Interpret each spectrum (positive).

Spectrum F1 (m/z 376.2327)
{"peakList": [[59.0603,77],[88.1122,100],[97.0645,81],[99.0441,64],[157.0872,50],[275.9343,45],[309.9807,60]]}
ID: Best ion formula, uncertain: C18H34NO7+. This scan alone may not settle the call. (p = 0.89). RT 1625 s. CE 30.
Peak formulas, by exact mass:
88.1122 C5H14N+
97.0645 C6H9O+
99.0441 C5H7O2+

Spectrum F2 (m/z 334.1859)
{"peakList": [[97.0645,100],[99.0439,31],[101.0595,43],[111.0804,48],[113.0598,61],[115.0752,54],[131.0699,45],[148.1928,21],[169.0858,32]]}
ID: Ion C15H28NO7+, likely [M+NH4]+ of C15H24O7; structure open. (p = 0.81) The spectrum may be mixed. RT 1625 s. CE 30.
Peak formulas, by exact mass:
97.0645 C6H9O+
99.0439 C5H7O2+
101.0595 C5H9O2+
111.0804 C7H11O+
113.0598 C6H9O2+
115.0752 C6H11O2+
131.0699 C6H11O3+
169.0858 C9H13O3+

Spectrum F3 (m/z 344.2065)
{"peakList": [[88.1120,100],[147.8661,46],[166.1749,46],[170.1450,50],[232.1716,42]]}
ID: Best ion formula, uncertain: C17H30NO6+. This scan alone may not settle the call. Much of the strong signal is not assigned to this ion. The spectrum may be mixed. RT 1625 s. CE 30.

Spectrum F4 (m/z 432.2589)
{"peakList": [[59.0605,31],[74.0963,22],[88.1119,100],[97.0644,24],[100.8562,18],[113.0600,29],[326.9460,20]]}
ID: Fragments with one fitting formula: 113.0600 C6H9O2+, 97.0644 C6H9O+, 88.1119 C5H14N+, 74.0963 C4H12N+, 59.0605 C2H7N2+. The spectrum may be mixed. RT 1625 s. CE 30.

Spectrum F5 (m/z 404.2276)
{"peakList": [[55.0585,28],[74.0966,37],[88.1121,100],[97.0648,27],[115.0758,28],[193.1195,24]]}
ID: Best ion formula, uncertain: C19H34NO8+. Another ion of the same compound would help confirm this. (p = 0.84) The spectrum may be mixed. RT 1625 s. CE 30.
Peak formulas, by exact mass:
74.0966 C4H12N+
88.1121 C5H14N+
97.0648 C6H9O+
115.0758 C6H11O2+

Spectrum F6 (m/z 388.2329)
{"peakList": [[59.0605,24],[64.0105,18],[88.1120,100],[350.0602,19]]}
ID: Best ion formula, uncertain: C19H34NO7+. This scan alone may not settle the call. (p = 0.88) The spectrum may be mixed. RT 1625 s. CE 30.
Peak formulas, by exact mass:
88.1120 C5H14N+

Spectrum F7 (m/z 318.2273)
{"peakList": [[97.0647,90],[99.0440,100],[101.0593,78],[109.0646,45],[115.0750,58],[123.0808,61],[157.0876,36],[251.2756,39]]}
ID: Best ion formula, uncertain: C16H32NO5+. (p = 0.83) The spectrum may be mixed. RT 1625 s. CE 30.
Peak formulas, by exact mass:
97.0647 C6H9O+
99.0440 C5H7O2+
101.0593 C5H9O2+
109.0646 C7H9O+
115.0750 C6H11O2+
123.0808 C8H11O+
157.0876 C11H11N+•

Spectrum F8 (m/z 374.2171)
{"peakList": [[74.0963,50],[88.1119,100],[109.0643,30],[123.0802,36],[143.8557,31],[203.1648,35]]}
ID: Best ion formula, uncertain: C18H32NO7+. This scan alone may not settle the call. (p = 0.83) The spectrum may be mixed. RT 1625 s. CE 30.
Peak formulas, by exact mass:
74.0963 C4H12N+
88.1119 C5H14N+
109.0643 C7H9O+
123.0802 C8H11O+

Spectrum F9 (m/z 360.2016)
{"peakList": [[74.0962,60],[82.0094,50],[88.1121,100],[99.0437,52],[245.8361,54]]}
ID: Best ion formula, uncertain: C17H30NO7+. This scan alone may not settle the call. (p = 0.83) The spectrum may be mixed. RT 1625 s. CE 30.
Peak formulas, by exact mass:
74.0962 C4H12N+
88.1121 C5H14N+
99.0437 C5H7O2+

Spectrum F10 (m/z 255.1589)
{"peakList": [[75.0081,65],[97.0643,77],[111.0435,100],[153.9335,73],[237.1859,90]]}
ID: Ion formula C14H23O4+; adduct and structure open. This scan alone may not settle the call. (p = 0.93) The spectrum may be mixed. RT 1626 s. CE 30.
Peak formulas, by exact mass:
75.0081 C2H3O3+
97.0643 C6H9O+
111.0435 C6H7O2+

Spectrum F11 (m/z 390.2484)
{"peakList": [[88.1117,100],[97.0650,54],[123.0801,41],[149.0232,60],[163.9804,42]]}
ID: Best ion formula, uncertain: C19H36NO7+. This scan alone may not settle the call. (p = 0.83). RT 1626 s. CE 30.
Peak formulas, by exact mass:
88.1117 C5H14N+
97.0650 C6H9O+
123.0801 C8H11O+
149.0232 C8H5O3+

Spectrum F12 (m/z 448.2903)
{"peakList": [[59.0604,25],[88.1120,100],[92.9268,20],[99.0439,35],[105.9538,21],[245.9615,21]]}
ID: Best ion formula, uncertain: C22H42NO8+. Another ion of the same compound would help confirm this. (p = 0.79). RT 1626 s. CE 30.
Peak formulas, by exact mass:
88.1120 C5H14N+
99.0439 C5H7O2+

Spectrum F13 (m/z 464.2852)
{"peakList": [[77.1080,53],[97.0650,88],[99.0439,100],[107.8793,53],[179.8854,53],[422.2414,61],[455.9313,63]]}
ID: Best ion formula, uncertain: C22H42NO9+. This scan alone may not settle the call. RT 1626 s. CE 30.

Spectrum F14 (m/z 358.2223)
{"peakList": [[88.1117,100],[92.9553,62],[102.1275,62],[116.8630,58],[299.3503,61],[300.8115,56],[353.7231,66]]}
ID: Best ion formula, uncertain: C18H32NO6+. This scan alone may not settle the call. Much of the strong signal is not assigned to this ion. The spectrum may be mixed. RT 1627 s. CE 30.

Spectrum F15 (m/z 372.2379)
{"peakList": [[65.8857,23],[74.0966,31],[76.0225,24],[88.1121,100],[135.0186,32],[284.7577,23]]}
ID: Best ion formula, uncertain: C19H34NO6+. This scan alone may not settle the call. (p = 0.72) The spectrum may be mixed. RT 1627 s. CE 30.
Peak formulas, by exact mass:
74.0966 C4H12N+
88.1121 C5H14N+

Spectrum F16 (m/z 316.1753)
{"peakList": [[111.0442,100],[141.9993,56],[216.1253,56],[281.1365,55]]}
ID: Best ion formula, uncertain: C15H26NO6+. This scan alone may not settle the call. The spectrum may be mixed. RT 1627 s. CE 30.

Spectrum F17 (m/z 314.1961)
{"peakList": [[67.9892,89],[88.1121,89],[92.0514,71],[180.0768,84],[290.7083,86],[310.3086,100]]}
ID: Best ion formula, uncertain: C16H28NO5+. Another ion of the same compound would help confirm this. RT 1627 s. CE 30.

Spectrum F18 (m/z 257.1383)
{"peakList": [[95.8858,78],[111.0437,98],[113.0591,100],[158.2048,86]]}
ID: Best ion formula, uncertain: C13H21O5+. (p = 0.64). RT 1627 s. CE 30.
Peak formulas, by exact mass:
111.0437 C6H7O2+
113.0591 C6H9O2+
Candidates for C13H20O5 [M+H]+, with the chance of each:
26% Dendrodolide B, COC1CC(=O)CC=CC(O)CC(=O)OC(C)C1
5% C#CC1OC(C)(C)OC1C1OC(C)(C)OCC1O
4% methyl 4,7,10-trioxododecanoate, CCC(=O)CCC(=O)CCC(=O)CCC(=O)OC
65% not listed

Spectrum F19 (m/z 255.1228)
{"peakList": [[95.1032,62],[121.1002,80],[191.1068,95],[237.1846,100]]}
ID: Best ion formula, uncertain: C13H19O5+. Another ion of the same compound would help confirm this. (p = 0.61) The spectrum may be mixed. RT 1627 s. CE 30.
Peak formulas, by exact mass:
121.1002 C9H13+
191.1068 C12H15O2+ (CH2O2 + H2O lost)

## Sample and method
Acquired on: Thermo Orbitrap ID-X Tribrid
Method: positive mode lipidomics, C18
Run type: pooled QC
Sample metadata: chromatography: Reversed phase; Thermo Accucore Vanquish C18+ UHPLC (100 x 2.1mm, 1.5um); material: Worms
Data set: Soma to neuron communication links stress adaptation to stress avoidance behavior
